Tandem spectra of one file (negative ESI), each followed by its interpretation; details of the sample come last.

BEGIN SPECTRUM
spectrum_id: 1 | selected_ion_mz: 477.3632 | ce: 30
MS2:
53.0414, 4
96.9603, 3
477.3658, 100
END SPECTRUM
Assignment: Ion formula probably C26H53O5S-. tR 402 s.

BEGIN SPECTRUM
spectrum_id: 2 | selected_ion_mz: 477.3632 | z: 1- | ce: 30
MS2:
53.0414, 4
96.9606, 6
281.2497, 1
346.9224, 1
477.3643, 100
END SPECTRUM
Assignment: Ion formula probably C26H53O5S-. Confidence 0.56. tR 403 s.
Peak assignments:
- m/z 477.3643 precursor
- m/z 281.2497 C18H33O2- (C8H20O3S lost)
- m/z 96.9606 HO4S-
Ranked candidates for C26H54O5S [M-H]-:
- CCCCCCCCCCCCCCCCCCCCCCCCOCCOS(=O)(=O)O (in silico), p=6%
- O=S(=O)(O)OCCCCCCCCCCCCCCCCCCCCCCCCCCO (in silico), p=5%
- not listed, p=89%

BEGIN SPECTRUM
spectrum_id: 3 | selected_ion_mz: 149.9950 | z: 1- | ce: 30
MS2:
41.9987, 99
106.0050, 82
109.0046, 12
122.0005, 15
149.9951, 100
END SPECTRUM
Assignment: Likely formula C5HN3O3 ([M-H]-, ion C5N3O3-). tR 402 s.

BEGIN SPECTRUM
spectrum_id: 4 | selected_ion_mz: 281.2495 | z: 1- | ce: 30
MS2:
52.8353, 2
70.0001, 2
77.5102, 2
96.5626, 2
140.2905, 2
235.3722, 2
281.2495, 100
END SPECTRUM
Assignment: Ion formula probably C18H33O2-. This scan alone may not settle the call. tR 401 s.

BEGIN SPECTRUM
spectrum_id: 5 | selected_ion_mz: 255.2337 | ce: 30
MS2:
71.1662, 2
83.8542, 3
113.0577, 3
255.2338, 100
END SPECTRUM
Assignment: Ion formula probably C16H31O2-. May be an in-source fragment. The spectrum may be mixed. tR 400 s.

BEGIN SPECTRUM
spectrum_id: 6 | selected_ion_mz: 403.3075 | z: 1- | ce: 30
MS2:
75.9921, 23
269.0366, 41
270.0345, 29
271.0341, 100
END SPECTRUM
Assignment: Ion formula probably C22H43O6-. Much of the strong signal is not assigned to this ion. tR 401 s.

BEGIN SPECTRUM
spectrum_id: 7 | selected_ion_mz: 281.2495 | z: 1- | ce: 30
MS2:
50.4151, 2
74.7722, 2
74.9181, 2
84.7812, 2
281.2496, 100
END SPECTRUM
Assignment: Ion formula probably C18H33O2-. This scan alone may not settle the call. tR 397 s.

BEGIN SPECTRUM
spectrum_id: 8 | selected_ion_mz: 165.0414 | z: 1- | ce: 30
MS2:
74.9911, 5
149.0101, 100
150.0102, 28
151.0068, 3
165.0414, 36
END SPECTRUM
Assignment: Tentative formulas, best first: C6H13OS2-, score 0.27. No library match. tR 403 s.

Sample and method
Mass spectrometer: Thermo Orbitrap Exploris 120
Material: sterilized milk culture
Method: negative ion mode
Treatment: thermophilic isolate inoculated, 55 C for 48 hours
Strain: isolate DR1
Group: thermophile
Sample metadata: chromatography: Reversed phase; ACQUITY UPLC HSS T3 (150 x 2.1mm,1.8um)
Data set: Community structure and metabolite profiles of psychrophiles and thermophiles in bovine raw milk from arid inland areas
